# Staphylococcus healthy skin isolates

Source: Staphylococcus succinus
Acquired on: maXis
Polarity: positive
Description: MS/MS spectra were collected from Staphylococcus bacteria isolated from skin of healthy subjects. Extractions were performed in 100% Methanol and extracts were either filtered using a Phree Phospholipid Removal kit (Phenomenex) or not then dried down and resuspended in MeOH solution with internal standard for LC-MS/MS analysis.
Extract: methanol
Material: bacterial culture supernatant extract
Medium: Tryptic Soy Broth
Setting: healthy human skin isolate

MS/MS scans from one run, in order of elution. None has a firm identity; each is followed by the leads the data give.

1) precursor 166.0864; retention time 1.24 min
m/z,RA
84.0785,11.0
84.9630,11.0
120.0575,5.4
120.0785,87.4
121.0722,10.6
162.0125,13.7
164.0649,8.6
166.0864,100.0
Best ion formula, uncertain: C9H12NO2+.

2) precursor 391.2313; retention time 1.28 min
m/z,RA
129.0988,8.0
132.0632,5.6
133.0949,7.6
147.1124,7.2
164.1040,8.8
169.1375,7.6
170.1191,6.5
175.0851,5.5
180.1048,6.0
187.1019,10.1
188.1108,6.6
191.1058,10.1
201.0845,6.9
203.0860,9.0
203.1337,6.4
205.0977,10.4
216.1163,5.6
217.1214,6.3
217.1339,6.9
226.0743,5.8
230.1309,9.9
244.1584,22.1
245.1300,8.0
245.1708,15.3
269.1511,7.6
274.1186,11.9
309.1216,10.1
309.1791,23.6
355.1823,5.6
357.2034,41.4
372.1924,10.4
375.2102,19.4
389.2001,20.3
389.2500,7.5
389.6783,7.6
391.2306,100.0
Mass differences fit C6H10O4 to 245.1708. Fragments with one fitting formula: 170.1191 C9H16NO2+.

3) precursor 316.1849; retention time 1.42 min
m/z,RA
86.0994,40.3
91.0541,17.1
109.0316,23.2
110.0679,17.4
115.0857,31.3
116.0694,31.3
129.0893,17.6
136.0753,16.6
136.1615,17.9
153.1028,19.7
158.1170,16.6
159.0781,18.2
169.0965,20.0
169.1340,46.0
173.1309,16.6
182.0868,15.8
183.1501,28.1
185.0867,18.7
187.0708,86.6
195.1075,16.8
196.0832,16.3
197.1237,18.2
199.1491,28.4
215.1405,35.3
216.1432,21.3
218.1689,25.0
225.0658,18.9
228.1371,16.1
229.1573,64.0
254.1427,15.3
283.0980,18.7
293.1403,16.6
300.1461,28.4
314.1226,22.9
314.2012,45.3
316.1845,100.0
Fragments with one fitting formula: 116.0694 C5H10NO2+, 115.0857 C5H11N2O+.

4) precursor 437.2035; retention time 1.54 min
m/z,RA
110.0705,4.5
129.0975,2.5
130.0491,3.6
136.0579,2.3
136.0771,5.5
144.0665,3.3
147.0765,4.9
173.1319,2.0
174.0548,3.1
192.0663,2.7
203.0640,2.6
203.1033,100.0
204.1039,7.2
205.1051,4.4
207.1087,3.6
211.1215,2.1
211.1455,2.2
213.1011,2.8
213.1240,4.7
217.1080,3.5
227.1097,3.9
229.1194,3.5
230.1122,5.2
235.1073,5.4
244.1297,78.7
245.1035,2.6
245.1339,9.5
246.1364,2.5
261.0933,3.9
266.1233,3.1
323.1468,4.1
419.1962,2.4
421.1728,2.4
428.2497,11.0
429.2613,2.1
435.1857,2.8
Formula candidates: C20H29N4O7+ 0.18.

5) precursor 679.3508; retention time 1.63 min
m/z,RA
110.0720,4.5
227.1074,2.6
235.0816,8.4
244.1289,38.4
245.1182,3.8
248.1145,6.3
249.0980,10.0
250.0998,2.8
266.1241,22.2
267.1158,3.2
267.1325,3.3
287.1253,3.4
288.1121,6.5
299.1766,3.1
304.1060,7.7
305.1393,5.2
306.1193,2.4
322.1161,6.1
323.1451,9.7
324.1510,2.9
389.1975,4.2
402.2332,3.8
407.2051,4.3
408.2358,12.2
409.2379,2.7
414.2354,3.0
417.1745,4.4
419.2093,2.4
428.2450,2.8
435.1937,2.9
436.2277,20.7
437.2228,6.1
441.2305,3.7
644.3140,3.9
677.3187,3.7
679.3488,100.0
C29H47N10O9+; most likely C29H46N10O9 as [M+H]+. No structure assigned.
Assigned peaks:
- 110.0720 C5H8N3+
- 644.3140 C29H42N9O8+ loss of H2O + NH3
- 679.3488 precursor
Possible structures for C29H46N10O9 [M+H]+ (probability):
- 38% CC(C)CC(NC(=O)CNC(=O)C(CCC(N)=O)NC(=O)C(N)Cc1cnc[nH]1)C(=O)N1CCCC1C(=O)NC(CCC(N)=O)C(=O)O
- 7% CC(NC(=O)C(NC(=O)C(Cc1cnc[nH]1)NC(=O)C(N)CCC(N)=O)C(C)C)C(=O)N1CCCC1C(=O)NC(CCC(N)=O)C(=O)O (in silico)
- 55% not listed

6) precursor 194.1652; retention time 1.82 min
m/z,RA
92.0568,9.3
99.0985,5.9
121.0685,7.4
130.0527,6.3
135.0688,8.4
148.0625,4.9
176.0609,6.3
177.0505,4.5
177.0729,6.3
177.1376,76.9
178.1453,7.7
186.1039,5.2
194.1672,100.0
The ion is C11H20N3+. A better scan would help confirm this.
Assigned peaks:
- 177.1376 C11H17N2+ loss of NH3
- 194.1672 precursor

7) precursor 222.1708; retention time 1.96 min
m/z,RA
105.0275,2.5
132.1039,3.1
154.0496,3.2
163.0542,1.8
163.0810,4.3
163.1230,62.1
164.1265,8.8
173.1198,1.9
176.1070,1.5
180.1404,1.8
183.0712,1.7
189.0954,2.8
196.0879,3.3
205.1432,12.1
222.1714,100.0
Mass differences fit NH3 to 205.1432.

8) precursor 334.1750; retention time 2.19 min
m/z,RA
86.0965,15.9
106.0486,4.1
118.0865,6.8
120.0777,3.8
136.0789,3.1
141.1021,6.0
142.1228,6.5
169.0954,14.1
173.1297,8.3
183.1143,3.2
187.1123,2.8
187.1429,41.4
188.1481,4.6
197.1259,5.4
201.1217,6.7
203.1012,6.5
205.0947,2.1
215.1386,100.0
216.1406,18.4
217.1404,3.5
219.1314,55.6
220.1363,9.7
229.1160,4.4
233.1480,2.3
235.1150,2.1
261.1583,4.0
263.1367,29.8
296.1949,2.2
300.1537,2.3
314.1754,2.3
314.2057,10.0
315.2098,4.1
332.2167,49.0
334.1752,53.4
[M+H]+ of C17H23N3O4; a weak lead is Ala-Pro-Phe, CC(N)C(=O)N1CCCC1C(=O)NC(Cc1ccccc1)C(=O)O or something close to it.
Assigned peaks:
- 86.0965 C5H12N+
- 106.0486 C3H8NO3+
- 118.0865 C5H12NO2+
- 141.1021 C7H13N2O+
- 142.1228 C8H16NO+
- 169.0954 C8H13N2O2+
- 173.1297 C8H17N2O2+
- 187.1429 C9H19N2O2+
- 197.1259 C10H17N2O2+
- 201.1217 C9H17N2O3+
- 203.1012 C8H15N2O4+
- 215.1386 C10H19N2O3+
- 219.1314 C9H19N2O4+
- 229.1160 C10H17N2O4+
- 261.1583 C15H21N2O2+ loss of C2H3NO2
- 263.1367 C14H19N2O3+ loss of C3H5NO
- 334.1752 precursor
Possible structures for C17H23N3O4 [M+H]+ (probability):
- 67% Ala-Pro-Phe, CC(N)C(=O)N1CCCC1C(=O)NC(Cc1ccccc1)C(=O)O
- 33% not listed

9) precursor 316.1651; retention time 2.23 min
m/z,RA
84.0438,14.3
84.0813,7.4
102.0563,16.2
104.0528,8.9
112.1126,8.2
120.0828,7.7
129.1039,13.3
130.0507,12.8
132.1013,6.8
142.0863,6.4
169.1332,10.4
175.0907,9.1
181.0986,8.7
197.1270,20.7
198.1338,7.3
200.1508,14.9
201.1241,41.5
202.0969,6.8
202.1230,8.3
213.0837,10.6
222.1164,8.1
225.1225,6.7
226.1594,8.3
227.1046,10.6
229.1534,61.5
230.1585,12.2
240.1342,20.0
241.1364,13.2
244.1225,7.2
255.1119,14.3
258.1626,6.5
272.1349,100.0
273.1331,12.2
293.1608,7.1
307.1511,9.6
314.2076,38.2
Fragments with one fitting formula: 129.1039 C6H13N2O+, 112.1126 C7H14N+, 102.0563 C4H8NO2+, 84.0813 C5H10N+.

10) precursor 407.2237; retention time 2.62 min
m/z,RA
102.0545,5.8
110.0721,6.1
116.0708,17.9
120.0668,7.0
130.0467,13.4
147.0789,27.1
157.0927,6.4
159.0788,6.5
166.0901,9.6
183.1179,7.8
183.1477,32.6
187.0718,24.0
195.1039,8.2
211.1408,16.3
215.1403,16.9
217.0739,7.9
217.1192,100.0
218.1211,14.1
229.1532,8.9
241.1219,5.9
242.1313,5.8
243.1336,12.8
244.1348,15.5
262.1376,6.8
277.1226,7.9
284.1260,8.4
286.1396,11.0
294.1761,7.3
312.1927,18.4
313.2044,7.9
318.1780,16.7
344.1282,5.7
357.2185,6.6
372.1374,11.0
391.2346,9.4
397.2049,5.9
Fragments with one fitting formula: 116.0708 C5H10NO2+, 102.0545 C4H8NO2+.

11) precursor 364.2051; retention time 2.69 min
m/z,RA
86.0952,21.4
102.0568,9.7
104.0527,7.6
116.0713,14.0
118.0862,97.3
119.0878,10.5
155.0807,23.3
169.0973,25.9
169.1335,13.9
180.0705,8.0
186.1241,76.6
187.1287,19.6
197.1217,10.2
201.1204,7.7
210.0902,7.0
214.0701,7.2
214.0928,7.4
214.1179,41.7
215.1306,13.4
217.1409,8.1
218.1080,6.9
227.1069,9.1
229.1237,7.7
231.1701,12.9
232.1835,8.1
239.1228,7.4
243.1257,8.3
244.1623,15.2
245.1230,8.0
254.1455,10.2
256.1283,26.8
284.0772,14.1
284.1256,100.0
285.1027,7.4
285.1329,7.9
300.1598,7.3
Fragments with one fitting formula: 118.0862 C5H12NO2+, 116.0713 C5H10NO2+, 86.0952 C5H12N+. Possible markers: 86.0952 (leucine or isoleucine immonium).

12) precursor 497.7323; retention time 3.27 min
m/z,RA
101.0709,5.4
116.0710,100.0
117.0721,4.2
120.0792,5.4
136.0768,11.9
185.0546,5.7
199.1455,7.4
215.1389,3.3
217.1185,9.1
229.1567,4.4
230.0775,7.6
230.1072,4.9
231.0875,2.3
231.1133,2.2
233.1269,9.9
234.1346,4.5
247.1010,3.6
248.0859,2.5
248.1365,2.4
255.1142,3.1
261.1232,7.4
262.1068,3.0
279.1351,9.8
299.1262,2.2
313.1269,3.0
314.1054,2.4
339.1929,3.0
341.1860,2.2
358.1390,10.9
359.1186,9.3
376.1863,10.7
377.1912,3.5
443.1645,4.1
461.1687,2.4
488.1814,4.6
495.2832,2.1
Fragments with one fitting formula: 116.0710 C5H10NO2+, 101.0709 C4H9N2O+.

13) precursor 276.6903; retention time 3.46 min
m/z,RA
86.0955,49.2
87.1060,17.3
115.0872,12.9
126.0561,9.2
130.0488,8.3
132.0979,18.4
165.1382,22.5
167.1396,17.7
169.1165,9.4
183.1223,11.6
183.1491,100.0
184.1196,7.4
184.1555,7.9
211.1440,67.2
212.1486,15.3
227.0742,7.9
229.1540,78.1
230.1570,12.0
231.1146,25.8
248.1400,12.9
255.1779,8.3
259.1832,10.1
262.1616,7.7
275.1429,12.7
Not annotated.

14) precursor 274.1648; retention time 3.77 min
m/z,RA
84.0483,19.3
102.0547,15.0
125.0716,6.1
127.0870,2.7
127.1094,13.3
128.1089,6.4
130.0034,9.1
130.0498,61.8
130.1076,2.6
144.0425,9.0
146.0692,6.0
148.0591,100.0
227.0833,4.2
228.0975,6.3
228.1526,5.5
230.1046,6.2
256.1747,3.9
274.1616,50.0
Likely Glu-C8:0, CCCCCCCC(=O)NC(CCC(=O)O)C(=O)O (C13H23NO5, [M+H]+).
Assigned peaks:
- 102.0547 C4H8NO2+
- 130.0498 C5H8NO3+
- 144.0425 C9H6NO+
- 148.0591 C5H10NO4+ from *NC(CCC(=O)O)C(=O)O
- 230.1046 C10H16NO5+ loss of C3H8
- 274.1616 precursor
Possible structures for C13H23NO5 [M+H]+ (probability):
- 76% Glu-C8:0, CCCCCCCC(=O)NC(CCC(=O)O)C(=O)O
- 24% not listed

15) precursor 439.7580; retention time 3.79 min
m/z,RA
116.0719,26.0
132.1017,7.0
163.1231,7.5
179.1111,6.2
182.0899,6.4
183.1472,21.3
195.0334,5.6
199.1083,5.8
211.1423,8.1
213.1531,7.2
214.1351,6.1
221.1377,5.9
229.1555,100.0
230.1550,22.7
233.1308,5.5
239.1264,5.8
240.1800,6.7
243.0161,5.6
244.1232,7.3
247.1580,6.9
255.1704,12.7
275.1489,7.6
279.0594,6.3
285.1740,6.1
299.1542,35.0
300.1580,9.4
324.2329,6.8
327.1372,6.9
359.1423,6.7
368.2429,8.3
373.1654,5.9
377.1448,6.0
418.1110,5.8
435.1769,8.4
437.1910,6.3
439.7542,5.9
Fragments with one fitting formula: 116.0719 C5H10NO2+.

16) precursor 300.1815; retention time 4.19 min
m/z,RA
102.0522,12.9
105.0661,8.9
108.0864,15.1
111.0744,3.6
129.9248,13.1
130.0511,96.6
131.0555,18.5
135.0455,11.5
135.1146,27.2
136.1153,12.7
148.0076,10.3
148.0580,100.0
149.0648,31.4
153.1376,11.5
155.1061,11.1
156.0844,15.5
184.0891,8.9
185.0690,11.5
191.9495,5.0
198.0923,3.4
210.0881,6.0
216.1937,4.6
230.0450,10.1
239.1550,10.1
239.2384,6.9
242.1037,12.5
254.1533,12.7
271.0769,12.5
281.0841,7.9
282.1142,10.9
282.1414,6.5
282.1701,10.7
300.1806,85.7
Best ion formula, uncertain: C15H26NO5+.
